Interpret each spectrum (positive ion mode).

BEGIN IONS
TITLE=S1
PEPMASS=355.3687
303.3047 12
321.3158 21
338.3414 100 C22H44NO+ loss of NH3
END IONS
Best ion formula, uncertain: C22H47N2O+. tR 4.5 min.

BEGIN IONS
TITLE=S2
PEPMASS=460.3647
159.0655 37 C7H11O4+
267.2678 3 C18H35O+ loss of C7H15NO5
283.2461 4
383.3163 65 C23H43O4+ loss of C2H7NO2
460.3663 100 C25H50NO6+ precursor
END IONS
Best ion formula, uncertain: C25H50NO6+. tR 4.7 min.

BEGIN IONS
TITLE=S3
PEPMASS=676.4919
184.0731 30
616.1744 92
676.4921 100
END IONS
Best ion formula, uncertain: C36H71NO8P+. tR 4.6 min.

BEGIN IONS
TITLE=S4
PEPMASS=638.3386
335.1774 4
453.1233 6 C21H27O7P2+ loss of C12H27N
509.1851 24 C25H35O7P2+ loss of C8H19N
565.2488 17 C29H43O7P2+ loss of C4H11N
621.3105 100 C33H51O7P2+ loss of NH3
638.3347 23 C33H54NO7P2+ precursor
END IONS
Best ion formula, uncertain: C33H54NO7P2+. tR 4.7 min.
Possible structures for C33H50O7P2 [M+NH4]+ (probability): CC(C)(C)c1ccc(OP2OCC3(CO2)COP(=O)(Oc2ccc(C(C)(C)C)cc2C(C)(C)C)OC3)c(C(C)(C)C)c1 (39%); not listed (61%)

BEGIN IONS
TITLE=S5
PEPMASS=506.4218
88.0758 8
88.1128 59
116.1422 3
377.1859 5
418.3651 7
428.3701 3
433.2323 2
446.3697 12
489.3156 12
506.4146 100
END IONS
Small ions: 88.1128 C5H14N+, 88.0758 C4H10NO+. tR 4.7 min.

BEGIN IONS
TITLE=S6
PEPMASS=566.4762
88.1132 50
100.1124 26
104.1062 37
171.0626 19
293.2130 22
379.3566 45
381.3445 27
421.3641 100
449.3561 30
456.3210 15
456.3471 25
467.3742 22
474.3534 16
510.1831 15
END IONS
Small ions: 104.1062 C5H14NO+, 100.1124 C6H14N+. tR 4.7 min.

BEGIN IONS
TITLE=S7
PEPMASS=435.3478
125.0583 4
153.0550 11 C8H9O3+
281.1753 5 C16H25O4+ loss of C11H22
291.1942 3 C18H27O3+ loss of C9H20O
295.1912 8 C17H27O4+ loss of C10H20
309.2057 7 C18H29O4+ loss of C9H18
323.2221 7 C19H31O4+ loss of C8H16
337.2385 6 C20H33O4+ loss of C7H14
351.2531 7 C21H35O4+ loss of C6H12
365.2685 5 C22H37O4+ loss of C5H10
375.3285 4
379.2880 6
417.3351 11 C27H45O3+ loss of H2O
435.3472 100 C27H47O4+ precursor
END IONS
Best ion formula, uncertain: C27H47O4+. tR 4.5 min.

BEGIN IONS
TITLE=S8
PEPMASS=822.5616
184.0728 11 C5H15NO4P+
681.5032 2
763.4842 2
804.5523 35 C46H79NO8P+ loss of H2O
822.5615 100 C46H81NO9P+ precursor
END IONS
Likely the lipid PC 38:6;O (C46H80NO9P, [M+H]+). tR 4.6 min.

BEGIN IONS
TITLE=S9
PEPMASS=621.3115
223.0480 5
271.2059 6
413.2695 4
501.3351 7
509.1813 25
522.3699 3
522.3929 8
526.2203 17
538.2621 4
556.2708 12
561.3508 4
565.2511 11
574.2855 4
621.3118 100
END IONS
Ion formula C33H51O7P2+; adduct and structure open. This scan alone may not settle the call. tR 4.8 min.

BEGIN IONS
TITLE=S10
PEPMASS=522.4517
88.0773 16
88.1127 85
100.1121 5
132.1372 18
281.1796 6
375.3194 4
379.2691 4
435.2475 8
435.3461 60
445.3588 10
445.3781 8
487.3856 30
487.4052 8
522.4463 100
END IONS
Small ions: 132.1372 C7H18NO+, 100.1121 C6H14N+, 88.1127 C5H14N+. tR 4.5 min.

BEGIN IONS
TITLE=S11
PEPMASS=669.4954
486.4270 18 C30H57NNaO2+ loss of C5H14NO4P
610.4187 29 C32H62NNaO6P+ loss of C3H9N
669.4918 100 C35H71N2NaO6P+ precursor
END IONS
Tentatively the lipid SM 30:1;O2 (C35H71N2O6P, [M+Na]+). tR 4.3 min.

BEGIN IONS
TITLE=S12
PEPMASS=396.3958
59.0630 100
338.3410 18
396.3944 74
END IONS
Best ion formula, uncertain: C24H50N3O+. This ion alone may not settle the call. Some main peaks are unassigned, so the spectrum may be mixed. tR 4.5 min.

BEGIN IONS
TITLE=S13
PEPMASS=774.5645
184.0727 17 C5H15NO4P+
756.5540 59 C42H79NO8P+ loss of H2O
774.5613 100 C42H81NO9P+ precursor
END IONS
Tentatively the lipid PS O-36:2 (C42H80NO9P, [M+H]+). tR 4.3 min.

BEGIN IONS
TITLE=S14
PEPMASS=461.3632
149.0614 9
177.0544 24 C10H9O3+
179.0684 9
217.1243 3
219.1005 5 C13H15O3+
249.2616 4
383.3317 4 C27H43O+ loss of C2H6O3
415.3564 4 C28H47O2+ loss of CH2O2
419.3526 50 C27H47O3+ loss of C2H2O
425.3510 6
443.3530 76 C29H47O3+ loss of H2O
461.3632 100 C29H49O4+ precursor
END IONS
C29H49O4+; most likely C29H48O4 as [M+H]+. No structure assigned. tR 4.3 min.
Possible structures for C29H48O4 [M+H]+ (probability): Cc1c(O)c(C)c(C(=O)O)c2c1CCC(C)(CCCC(C)CCCC(C)CCCC(C)C)O2 (6%); Cc1c(C)c2c(c(C(=O)O)c1O)CCC(C)(CCCC(C)CCCC(C)CCCC(C)C)O2 (5%); not listed (89%)

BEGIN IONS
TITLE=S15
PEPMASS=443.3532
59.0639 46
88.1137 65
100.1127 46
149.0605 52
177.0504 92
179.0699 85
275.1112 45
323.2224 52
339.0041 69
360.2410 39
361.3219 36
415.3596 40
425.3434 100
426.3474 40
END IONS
Neutral losses: H2O to 425.3434, CO to 415.3596. Small ions: 100.1127 C6H14N+. tR 4.4 min.

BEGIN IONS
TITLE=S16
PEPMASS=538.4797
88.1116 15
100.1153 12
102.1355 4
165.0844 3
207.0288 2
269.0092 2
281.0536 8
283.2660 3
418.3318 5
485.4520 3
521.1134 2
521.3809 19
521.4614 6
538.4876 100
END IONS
Small ions: 88.1116 C5H14N+. tR 4.8 min.

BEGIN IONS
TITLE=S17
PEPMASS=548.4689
88.1127 21
100.1137 2
165.0948 3
177.0540 4 C10H9O3+
355.0721 3
425.3454 4
443.3566 16
449.2829 1
461.3613 19 C29H49O4+ loss of C5H13N
467.3785 4
485.4409 3
489.2502 2
513.4143 3
548.4674 100 C34H62NO4+ precursor
END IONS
Best ion formula, uncertain: C34H62NO4+. tR 4.4 min.

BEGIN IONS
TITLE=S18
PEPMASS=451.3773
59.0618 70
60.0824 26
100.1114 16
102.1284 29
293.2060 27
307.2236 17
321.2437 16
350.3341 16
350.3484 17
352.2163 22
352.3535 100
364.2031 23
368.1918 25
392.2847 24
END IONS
Small ions: 102.1284 C6H16N+, 100.1114 C6H14N+. tR 4.8 min.

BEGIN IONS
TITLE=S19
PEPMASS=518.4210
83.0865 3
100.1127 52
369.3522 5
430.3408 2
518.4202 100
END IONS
Formula candidates: C32H56NO4+ 0.66; C29H60NO4S+ 0.09. Under C32H56NO4+: peaks explained: 369.3522 C27H45+, 100.1127 C6H14N+, 83.0865 C6H11+. tR 4.8 min.

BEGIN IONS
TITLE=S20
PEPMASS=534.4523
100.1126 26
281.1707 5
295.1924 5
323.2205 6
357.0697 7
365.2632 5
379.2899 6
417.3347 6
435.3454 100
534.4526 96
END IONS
Formula candidates: C33H60NO4+ 0.70. Under C33H60NO4+: fragment formulas: 435.3454 C27H47O4+, 417.3347 C27H45O3+, 323.2205 C19H31O4+. tR 4.5 min.

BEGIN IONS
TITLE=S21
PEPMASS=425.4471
88.0764 50 C4H10NO+
88.1131 100 C5H14N+
425.4447 20 C27H57N2O+ precursor
END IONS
Best ion formula, uncertain: C27H57N2O+. tR 4.5 min.

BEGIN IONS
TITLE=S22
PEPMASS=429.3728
137.0955 4 C9H13O+
165.0912 100 C10H13O2+
205.1223 7 C13H17O2+
429.3718 50 C29H49O2+ precursor
END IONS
C29H49O2+; most likely C29H48O2 as [M+H]+. No structure assigned. tR 4.8 min.
Possible structures for C29H48O2 [M+H]+ (probability): Cc1c(C)c2c(c(C)c1O)CCC(C)(C=CCC(C)CCCC(C)CCCC(C)C)O2 (19%); Cc1c(C)c2c(c(C)c1O)CCC(C)(CCCC(C)CCCC(C)CCC1CC1C)O2 (5%); C=C(C)C(CCC(C)CCCC(C)C)CCC1(C)CCc2c(C)c(O)c(C)c(C)c2O1 (4%); CCCCCCCCCCCCCC=CCC1(C)CCc2c(C)c(O)c(C)c(C)c2O1 (3%); not listed (69%)

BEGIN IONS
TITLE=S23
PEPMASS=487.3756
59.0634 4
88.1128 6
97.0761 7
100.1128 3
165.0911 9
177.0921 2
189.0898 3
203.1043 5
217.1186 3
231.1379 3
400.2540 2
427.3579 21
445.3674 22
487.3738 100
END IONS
Neutral losses: C2H2O to 445.3674. Small ions: 100.1128 C6H14N+, 97.0761 C5H9N2+, 88.1128 C5H14N+. tR 4.8 min.

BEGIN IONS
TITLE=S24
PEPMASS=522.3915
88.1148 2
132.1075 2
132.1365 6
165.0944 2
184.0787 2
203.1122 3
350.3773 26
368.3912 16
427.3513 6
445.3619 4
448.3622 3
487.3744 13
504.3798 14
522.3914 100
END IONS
Ion formula C27H57NO6P+; adduct and structure open. This scan alone may not settle the call. tR 4.7 min.

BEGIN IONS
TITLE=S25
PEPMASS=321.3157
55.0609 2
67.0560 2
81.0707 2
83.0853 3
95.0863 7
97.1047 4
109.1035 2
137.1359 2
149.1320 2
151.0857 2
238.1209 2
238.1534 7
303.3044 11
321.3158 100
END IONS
Ion formula C22H41O+; adduct and structure open. This scan alone may not settle the call. tR 4.5 min.

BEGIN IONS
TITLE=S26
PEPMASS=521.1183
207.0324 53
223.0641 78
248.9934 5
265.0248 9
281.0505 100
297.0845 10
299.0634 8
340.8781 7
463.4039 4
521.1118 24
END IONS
Reads as siloxane background ion. tR 4.3 min.

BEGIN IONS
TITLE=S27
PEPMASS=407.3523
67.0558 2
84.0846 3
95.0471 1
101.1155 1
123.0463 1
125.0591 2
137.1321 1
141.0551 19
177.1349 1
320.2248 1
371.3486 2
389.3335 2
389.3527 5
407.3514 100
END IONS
Small ions: 141.0551 C7H9O3+, 137.1321 C10H17+. tR 4.7 min.

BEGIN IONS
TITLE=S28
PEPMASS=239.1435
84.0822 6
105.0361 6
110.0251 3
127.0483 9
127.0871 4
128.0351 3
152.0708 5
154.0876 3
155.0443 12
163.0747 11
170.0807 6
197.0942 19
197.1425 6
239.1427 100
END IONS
No confident match or formula. tR 4.8 min.

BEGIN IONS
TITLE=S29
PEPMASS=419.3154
57.0713 6
71.0875 15
85.1031 9
127.1484 10 C9H19+
149.0231 62 C8H5O3+
167.0342 5 C8H7O4+
275.1608 14
293.1743 9 C17H25O4+ loss of C9H18
419.3171 100 C26H43O4+ precursor
END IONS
Likely Diisononyl phthalate, CC(C)CCCCCCOC(=O)c1ccccc1C(=O)OCCCCCCC(C)C or a close isomer (C26H42O4, [M+H]+). Likely class: Benzene and substituted derivatives. tR 4.7 min.
Possible structures for C26H42O4 [M+H]+ (probability): Diisononyl phthalate, CC(C)CCCCCCOC(=O)c1ccccc1C(=O)OCCCCCCC(C)C (76%); Bis(3,5,5-trimethylhexyl) phthalate, CC(CCOC(=O)c1ccccc1C(=O)OCCC(C)CC(C)(C)C)CC(C)(C)C (8%); not listed (16%)

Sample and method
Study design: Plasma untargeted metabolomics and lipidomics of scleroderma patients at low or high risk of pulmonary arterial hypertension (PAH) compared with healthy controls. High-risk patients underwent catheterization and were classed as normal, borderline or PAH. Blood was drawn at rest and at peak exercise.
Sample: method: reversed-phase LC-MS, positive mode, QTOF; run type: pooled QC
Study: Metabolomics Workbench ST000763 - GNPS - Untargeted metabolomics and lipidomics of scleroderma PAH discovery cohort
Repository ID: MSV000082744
